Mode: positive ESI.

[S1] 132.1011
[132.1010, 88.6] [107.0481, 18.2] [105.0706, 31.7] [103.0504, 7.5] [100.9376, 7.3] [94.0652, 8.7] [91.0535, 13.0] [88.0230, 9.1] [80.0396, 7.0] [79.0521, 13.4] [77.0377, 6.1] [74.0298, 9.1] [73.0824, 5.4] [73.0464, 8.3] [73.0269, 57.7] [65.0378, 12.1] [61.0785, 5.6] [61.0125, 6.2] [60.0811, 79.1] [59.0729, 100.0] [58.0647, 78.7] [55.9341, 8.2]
The ion is C6H14NO2+. A better scan would help confirm this. Estimated probability 0.98. Retention 1.4 min.
Annotated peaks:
132.1010 precursor
73.0269 C3H5O2+ (C3H9N lost)
65.0378 C5H5+ (CH9NO2 lost)
60.0811 C3H10N+ (C3H4O2 lost)
58.0647 C3H8N+ (C3H6O2 lost)
Structure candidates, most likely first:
(2-hydroxy-3-oxopropyl)-trimethylazanium, C[N+](C)(C)CC(O)C=O as [M]+ 17%
Beta-alanine betaine, C[N+](C)(C)CCC(=O)[O-] as [M+H]+ 13%
not listed 70%

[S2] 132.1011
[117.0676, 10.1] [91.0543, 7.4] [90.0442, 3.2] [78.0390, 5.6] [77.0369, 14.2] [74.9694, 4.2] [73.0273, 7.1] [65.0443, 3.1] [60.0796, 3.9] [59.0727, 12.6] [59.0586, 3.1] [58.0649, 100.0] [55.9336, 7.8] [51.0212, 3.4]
The ion is C6H14NO2+. A better scan would help confirm this. Estimated probability 0.98. Retention 1.4 min.
Annotated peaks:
73.0273 C3H5O2+ (C3H9N lost)
58.0649 C3H8N+ (C3H6O2 lost)
Structure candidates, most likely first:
(2-hydroxy-3-oxopropyl)-trimethylazanium, C[N+](C)(C)CC(O)C=O as [M]+ 17%
Beta-alanine betaine, C[N+](C)(C)CCC(=O)[O-] as [M+H]+ 13%
not listed 70%

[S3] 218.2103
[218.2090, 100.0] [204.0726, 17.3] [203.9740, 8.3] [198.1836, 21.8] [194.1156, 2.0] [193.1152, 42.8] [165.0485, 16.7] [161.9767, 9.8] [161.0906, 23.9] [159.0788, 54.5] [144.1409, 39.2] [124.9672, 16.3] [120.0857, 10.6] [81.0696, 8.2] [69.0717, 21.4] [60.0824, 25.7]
Best ion formula, uncertain: C12H28NO2+. A better scan would help confirm this. Some main peaks are unassigned, so the spectrum may be mixed. Retention 1.4 min.

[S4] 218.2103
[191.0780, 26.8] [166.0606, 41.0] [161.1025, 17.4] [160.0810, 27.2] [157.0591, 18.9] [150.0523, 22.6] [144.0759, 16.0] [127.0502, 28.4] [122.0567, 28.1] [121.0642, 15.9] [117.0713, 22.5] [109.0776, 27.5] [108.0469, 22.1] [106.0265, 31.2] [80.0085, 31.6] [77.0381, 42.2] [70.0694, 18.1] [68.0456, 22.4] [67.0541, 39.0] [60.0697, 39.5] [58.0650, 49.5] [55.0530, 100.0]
Best ion formula, uncertain: C12H28NO2+. Some main peaks are unassigned, so the spectrum may be mixed. Retention 1.4 min.

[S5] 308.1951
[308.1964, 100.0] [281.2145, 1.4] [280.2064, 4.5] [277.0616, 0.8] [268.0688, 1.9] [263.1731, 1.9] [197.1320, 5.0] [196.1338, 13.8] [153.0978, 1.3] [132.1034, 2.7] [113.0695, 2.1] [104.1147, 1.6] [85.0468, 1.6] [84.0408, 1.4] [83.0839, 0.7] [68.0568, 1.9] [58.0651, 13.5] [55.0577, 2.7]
C16H26N3O3+; most likely C16H25N3O3 as [M+H]+. No structure assigned. A better scan would help confirm this. Estimated probability 0.77. Retention 1.4 min.
Annotated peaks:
308.1964 precursor
263.1731 C15H23N2O2+ (CH3NO lost)
197.1320 C15H17+
196.1338 C11H18NO2+
113.0695 C5H9N2O+
83.0839 C6H11+
58.0651 C3H8N+

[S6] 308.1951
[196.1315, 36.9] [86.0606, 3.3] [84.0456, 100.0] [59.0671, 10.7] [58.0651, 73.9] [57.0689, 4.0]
Best ion formula, uncertain: C16H26N3O3+. Estimated probability 0.70. Retention 1.4 min.
Annotated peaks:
196.1315 C11H18NO2+
84.0456 C4H6NO+
58.0651 C3H8N+
57.0689 C4H9+

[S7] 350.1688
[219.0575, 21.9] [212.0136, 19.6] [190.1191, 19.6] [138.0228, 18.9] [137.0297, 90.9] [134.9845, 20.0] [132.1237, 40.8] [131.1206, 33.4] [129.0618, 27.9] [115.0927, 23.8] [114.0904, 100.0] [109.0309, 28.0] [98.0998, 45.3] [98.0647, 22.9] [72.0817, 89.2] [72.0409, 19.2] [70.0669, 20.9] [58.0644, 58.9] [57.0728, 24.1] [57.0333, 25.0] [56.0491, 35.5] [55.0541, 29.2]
Small ions: 72.0817 C4H10N+, 58.0644 C3H8N+, 57.0333 C3H5O+, 56.0491 C3H6N+, 55.0541 C4H7+. Retention 1.4 min.

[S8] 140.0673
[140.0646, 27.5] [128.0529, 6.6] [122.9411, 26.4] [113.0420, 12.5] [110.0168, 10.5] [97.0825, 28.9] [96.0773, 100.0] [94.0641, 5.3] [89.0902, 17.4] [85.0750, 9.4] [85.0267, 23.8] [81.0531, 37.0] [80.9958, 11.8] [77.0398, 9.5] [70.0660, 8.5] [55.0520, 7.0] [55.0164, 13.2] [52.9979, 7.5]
The ion is C5H11NNaO2+. A better scan would help confirm this. Estimated probability 0.93. Retention 1.5 min.
Annotated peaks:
96.0773 C4H11NNa+ (CO2 lost)
80.9958 C2H2NaO2+ (C3H9N lost)
70.0660 C4H8N+ (CH3NaO2 lost)
Structure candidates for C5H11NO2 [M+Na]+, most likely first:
VALINE, CC(C)C(N)C(=O)O 13%
Norvaline, CCCC(N)C(=O)O 3%
not listed 84%

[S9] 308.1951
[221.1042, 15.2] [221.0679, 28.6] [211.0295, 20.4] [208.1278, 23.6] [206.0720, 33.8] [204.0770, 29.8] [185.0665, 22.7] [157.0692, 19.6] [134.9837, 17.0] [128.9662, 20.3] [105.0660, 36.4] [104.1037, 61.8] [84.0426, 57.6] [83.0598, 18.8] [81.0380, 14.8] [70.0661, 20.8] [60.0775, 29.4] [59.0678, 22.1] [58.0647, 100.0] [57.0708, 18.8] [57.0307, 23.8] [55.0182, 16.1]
Best ion formula, uncertain: C16H26N3O3+. A better scan would help confirm this. Some main peaks are unassigned, so the spectrum may be mixed. Retention 1.5 min.

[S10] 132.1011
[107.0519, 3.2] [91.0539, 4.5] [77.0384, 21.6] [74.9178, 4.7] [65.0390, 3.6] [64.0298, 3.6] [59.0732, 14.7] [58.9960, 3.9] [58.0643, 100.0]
C6H14NO2+; most likely C6H13NO2 as [M+H]+. No structure assigned. Estimated probability 0.73. Retention 1.5 min.
Annotated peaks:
58.0643 C3H8N+ (C3H6O2 lost)
Structure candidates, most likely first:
Alanine betaine, CC(C(=O)[O-])[N+](C)(C)C as [M+H]+ 29%
(2-methoxy-2-oxoethyl)-trimethylazanium, COC(=O)C[N+](C)(C)C as [M]+ 7%
Beta-alanine betaine, C[N+](C)(C)CCC(=O)[O-] as [M+H]+ 4%
(3-hydroxy-2-oxopropyl)-trimethylazanium, C[N+](C)(C)CC(=O)CO as [M]+ 4%
not listed 56%

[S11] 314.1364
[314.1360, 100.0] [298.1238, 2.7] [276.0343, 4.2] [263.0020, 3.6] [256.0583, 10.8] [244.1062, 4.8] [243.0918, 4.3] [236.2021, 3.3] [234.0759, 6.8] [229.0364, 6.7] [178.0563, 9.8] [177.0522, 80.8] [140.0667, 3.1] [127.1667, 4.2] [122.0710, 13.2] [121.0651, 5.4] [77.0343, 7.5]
The ion is C18H20NO4+. Retention 1.5 min.

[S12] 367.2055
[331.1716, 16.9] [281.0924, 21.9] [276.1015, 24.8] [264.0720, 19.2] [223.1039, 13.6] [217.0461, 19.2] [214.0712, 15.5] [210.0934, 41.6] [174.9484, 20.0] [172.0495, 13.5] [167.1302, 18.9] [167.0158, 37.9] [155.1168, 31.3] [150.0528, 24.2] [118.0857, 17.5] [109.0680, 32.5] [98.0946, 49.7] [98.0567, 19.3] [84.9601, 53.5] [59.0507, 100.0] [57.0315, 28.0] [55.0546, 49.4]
Small ions: 118.0857 C5H12NO2+, 98.0946 C6H12N+, 55.0546 C4H7+. Retention 1.5 min.

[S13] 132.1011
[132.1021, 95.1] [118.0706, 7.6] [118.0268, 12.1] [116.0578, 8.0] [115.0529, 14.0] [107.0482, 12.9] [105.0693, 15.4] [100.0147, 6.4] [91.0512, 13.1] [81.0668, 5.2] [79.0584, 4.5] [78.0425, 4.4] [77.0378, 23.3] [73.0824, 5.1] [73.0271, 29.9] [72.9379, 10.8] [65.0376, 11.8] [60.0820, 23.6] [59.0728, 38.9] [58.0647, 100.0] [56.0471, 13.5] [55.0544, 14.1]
The ion is C6H14NO2+. A better scan would help confirm this. Estimated probability 0.98. Retention 1.5 min.
Annotated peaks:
132.1021 precursor
73.0271 C3H5O2+ (C3H9N lost)
65.0376 C5H5+ (CH9NO2 lost)
60.0820 C3H10N+ (C3H4O2 lost)
58.0647 C3H8N+ (C3H6O2 lost)
55.0544 C4H7+ (C2H7NO2 lost)
Structure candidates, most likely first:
(2-hydroxy-3-oxopropyl)-trimethylazanium, C[N+](C)(C)CC(O)C=O as [M]+ 17%
Beta-alanine betaine, C[N+](C)(C)CCC(=O)[O-] as [M+H]+ 13%
not listed 70%

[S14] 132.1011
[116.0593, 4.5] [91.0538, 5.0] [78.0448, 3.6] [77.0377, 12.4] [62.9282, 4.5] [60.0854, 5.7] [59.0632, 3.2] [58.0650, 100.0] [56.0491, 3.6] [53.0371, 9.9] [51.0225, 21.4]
C6H14NO2+; most likely C6H13NO2 as [M+H]+. No structure assigned. Estimated probability 0.71. Retention 1.5 min.
Annotated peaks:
58.0650 C3H8N+ (C3H6O2 lost)
53.0371 C4H5+ (C2H9NO2 lost)
51.0225 C4H3+ (C2H11NO2 lost)
Structure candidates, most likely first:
Alanine betaine, CC(C(=O)[O-])[N+](C)(C)C as [M+H]+ 28%
(2-methoxy-2-oxoethyl)-trimethylazanium, COC(=O)C[N+](C)(C)C as [M]+ 7%
Beta-alanine betaine, C[N+](C)(C)CCC(=O)[O-] as [M+H]+ 4%
(3-hydroxy-2-oxopropyl)-trimethylazanium, C[N+](C)(C)CC(=O)CO as [M]+ 4%
not listed 57%

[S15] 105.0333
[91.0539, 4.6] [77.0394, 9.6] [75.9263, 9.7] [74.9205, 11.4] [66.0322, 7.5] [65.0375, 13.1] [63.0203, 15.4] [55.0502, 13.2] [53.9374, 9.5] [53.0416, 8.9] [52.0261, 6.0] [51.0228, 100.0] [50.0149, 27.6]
Best ion formula, uncertain: C7H5O+. This spectrum alone may not be enough to confirm it. Estimated probability 0.60. Retention 1.6 min.
Annotated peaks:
77.0394 C6H5+ (CO lost)
51.0228 C4H3+ (C3H2O lost)
Structure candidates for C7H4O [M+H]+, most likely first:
bicyclo[4.1.0]hepta-1,3,5-trien-7-one, O=c1c2ccccc12 8%
C#CC=CC#CC=O (in silico) 3%
not listed 89%

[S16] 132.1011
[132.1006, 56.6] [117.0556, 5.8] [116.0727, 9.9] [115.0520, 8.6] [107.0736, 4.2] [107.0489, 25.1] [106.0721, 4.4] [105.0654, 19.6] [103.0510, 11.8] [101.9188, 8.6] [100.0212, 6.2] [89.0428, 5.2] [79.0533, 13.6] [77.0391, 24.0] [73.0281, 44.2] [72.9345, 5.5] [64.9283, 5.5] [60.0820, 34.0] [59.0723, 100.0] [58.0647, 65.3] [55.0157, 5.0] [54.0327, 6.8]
The ion is C6H14NO2+. A better scan would help confirm this. Estimated probability 0.98. Retention 1.6 min.
Annotated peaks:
132.1006 precursor
79.0533 C6H7+ (2 H2O + NH3 lost)
73.0281 C3H5O2+ (C3H9N lost)
60.0820 C3H10N+ (C3H4O2 lost)
58.0647 C3H8N+ (C3H6O2 lost)
54.0327 C3H4N+ (C3H10O2 lost)
Structure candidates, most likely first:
(2-hydroxy-3-oxopropyl)-trimethylazanium, C[N+](C)(C)CC(O)C=O as [M]+ 17%
Beta-alanine betaine, C[N+](C)(C)CCC(=O)[O-] as [M+H]+ 13%
not listed 70%

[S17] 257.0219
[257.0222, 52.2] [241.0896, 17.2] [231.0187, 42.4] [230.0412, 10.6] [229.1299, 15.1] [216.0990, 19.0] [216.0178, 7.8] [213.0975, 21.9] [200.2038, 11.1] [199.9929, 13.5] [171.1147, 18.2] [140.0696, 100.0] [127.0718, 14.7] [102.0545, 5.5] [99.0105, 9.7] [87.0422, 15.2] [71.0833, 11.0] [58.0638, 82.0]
Small ions: 87.0422 C4H7O2+. Retention 1.6 min.

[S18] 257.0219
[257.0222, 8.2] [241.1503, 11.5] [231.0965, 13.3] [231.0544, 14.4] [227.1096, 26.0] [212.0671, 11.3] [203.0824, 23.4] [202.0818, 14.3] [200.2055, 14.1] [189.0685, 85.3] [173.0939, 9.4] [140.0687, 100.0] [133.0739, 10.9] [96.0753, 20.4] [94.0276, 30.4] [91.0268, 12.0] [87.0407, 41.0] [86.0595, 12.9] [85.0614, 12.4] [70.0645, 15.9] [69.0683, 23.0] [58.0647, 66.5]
Not annotated. Retention 1.6 min.

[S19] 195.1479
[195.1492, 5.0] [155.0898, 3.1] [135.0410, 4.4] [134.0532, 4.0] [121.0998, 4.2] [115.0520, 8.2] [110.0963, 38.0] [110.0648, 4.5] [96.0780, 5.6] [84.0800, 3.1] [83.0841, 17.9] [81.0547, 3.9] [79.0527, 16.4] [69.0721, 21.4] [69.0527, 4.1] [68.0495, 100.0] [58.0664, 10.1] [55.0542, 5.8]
Best ion formula, uncertain: C11H19N2O+. Estimated probability 0.78. Retention 1.6 min.
Annotated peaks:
195.1492 precursor
121.0998 C9H13+ (C2H6N2O lost)
110.0963 C7H12N+ (C4H7NO lost)
83.0841 C6H11+
79.0527 C6H7+
68.0495 C4H6N+
58.0664 C3H8N+
55.0542 C4H7+

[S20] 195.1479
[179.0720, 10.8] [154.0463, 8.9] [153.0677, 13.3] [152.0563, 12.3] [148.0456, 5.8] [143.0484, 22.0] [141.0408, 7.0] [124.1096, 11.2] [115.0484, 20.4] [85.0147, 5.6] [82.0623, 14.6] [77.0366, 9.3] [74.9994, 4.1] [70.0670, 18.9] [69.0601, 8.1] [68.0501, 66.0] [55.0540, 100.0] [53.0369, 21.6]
Best ion formula, uncertain: C11H19N2O+. A better scan would help confirm this. Estimated probability 0.78. Retention 1.6 min.
Annotated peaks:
68.0501 C4H6N+
55.0540 C4H7+
53.0369 C4H5+

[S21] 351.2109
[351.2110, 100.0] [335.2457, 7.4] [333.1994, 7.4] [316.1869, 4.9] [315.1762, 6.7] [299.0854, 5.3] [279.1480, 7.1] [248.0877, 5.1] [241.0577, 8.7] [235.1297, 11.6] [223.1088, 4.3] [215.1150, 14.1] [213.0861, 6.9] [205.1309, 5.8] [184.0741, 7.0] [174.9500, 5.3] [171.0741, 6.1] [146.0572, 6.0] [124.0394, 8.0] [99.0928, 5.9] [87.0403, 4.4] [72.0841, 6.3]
Losses from the precursor: H2O to 333.1994. Small ions: 99.0928 C5H11N2+. Retention 1.6 min.

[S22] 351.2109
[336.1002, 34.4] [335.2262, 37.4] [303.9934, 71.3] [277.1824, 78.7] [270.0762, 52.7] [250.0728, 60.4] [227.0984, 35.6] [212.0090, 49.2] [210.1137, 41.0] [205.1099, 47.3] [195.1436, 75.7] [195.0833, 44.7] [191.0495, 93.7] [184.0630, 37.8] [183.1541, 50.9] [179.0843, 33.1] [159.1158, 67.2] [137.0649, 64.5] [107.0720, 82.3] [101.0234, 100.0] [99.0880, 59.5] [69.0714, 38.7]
Not annotated. Retention 1.6 min.

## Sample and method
Sample origin: Antarctic bacteria
Acquired on: Agilent QTOF
Treatment: untreated control
Medium: ISP4
Dataset: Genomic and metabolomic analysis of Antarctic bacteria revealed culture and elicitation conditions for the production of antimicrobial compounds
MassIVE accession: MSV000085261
